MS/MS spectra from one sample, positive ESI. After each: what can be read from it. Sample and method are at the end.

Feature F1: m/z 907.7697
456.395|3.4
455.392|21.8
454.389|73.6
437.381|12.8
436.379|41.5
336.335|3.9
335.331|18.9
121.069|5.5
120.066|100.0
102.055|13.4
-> Ion formula probably C54H103N2O8+. This ion alone may not settle the call. Eluted at 9.3 min.
Peaks:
- m/z 454.389 C27H52NO4+
- m/z 436.379 C27H50NO3+
- m/z 335.331 C23H43O+
- m/z 120.066 C4H10NO3+
- m/z 102.055 C4H8NO2+

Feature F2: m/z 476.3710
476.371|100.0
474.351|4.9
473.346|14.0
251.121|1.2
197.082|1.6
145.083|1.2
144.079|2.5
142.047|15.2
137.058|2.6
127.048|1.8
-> Likely the lipid FA 23:1 amide of threonine (C27H51NO4, [M+Na]+). This ion alone may not settle the call. Eluted at 9.3 min.
Peaks:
- m/z 476.371 precursor
- m/z 197.082 C10H13O4+
- m/z 144.079 C8H11NNa+
- m/z 142.047 C4H9NNaO3+
- m/z 137.058 C6H10NaO2+

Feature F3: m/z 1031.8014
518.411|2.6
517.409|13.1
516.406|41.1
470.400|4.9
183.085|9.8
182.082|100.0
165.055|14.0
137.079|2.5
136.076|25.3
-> Ion formula probably C64H107N2O8+. This ion alone may not settle the call. Eluted at 9.4 min.
Peaks:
- m/z 516.406 C32H54NO4+
- m/z 470.400 C31H52NO2+
- m/z 182.082 C9H12NO3+
- m/z 165.055 C9H9O3+
- m/z 136.076 C8H10NO+

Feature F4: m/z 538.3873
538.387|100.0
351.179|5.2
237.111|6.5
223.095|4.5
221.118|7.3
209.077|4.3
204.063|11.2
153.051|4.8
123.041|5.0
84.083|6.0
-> The ion is C32H53NNaO4+. This ion alone may not settle the call. Eluted at 9.4 min.

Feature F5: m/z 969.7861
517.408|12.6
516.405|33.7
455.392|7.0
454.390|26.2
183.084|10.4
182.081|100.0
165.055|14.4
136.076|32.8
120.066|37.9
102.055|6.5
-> By mass alone: 136.076 C8H10NO+, 120.066 C4H10NO3+, 102.055 C4H8NO2+. Often a marker: 136.076 (tyrosine immonium); isomers are possible. Eluted at 9.5 min.

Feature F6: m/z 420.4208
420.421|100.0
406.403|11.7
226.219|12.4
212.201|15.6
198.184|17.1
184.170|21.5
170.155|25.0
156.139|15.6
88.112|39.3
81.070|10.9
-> Tentatively N-decyloctadeca-9,12-dienamide, CCCCCC=CCC=CCCCCCCCC(=O)NCCCCCCCCCC or a related isomer (C28H53NO, [M+H]+). Likely class: Fatty Acyls. Eluted at 9.5 min.
Peaks:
- m/z 420.421 precursor
- m/z 212.201 C13H26NO+
- m/z 184.170 C11H22NO+
- m/z 170.155 C10H20NO+
- m/z 156.139 C9H18NO+
- m/z 88.112 C5H14N+
- m/z 81.070 C6H9+
Possible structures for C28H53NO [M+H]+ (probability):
- 14% CCCCCC=CCC=CCCCCCCCCCCCCC(=O)NCCCCC (in silico)
- 14% N-decyloctadeca-9,12-dienamide, CCCCCC=CCC=CCCCCCCCC(=O)NCCCCCCCCCC
- 72% something else

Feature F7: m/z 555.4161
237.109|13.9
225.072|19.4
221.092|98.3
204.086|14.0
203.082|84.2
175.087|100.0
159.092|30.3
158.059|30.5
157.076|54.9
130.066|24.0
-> By mass alone: 159.092 C10H11N2+, 157.076 C10H9N2+, 130.066 C9H8N+. Often a marker: 159.092 (tryptophan immonium), 130.066 (indole methylene); isomers are possible. Eluted at 9.5 min.

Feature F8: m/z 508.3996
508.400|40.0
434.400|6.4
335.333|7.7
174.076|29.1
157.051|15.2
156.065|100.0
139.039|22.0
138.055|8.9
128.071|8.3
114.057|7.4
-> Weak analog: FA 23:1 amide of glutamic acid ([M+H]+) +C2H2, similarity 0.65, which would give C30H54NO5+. Candidate ion formulas, none certain: C30H54NO5+ 0.73. If C30H54NO5+: assigned ions: 434.400 C28H52NO2+, 335.333 C23H43O+, 174.076 C7H12NO4+, 157.051 C7H9O4+, 156.065 C7H10NO3+, 139.039 C7H7O3+, 138.055 C7H8NO2+, 128.071 C6H10NO2+. Eluted at 9.7 min.

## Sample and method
Acquired on: maXis
Preparation in this study: Fatty acids chemically coupled to amines; crude mixtures analysed by LC-MS/MS on a Bruker maXis Q-ToF in positive mode, Kinetex polar C18 column, water/acetonitrile with 0.1% formic acid gradient.
Sample metadata: method: LC-MS/MS positive mode, maXis Q-ToF; material: synthetic N-acyl amide mixture from C23:1 fatty acid; run type: standard
Dataset: Synthetic mixtures of acyl amides
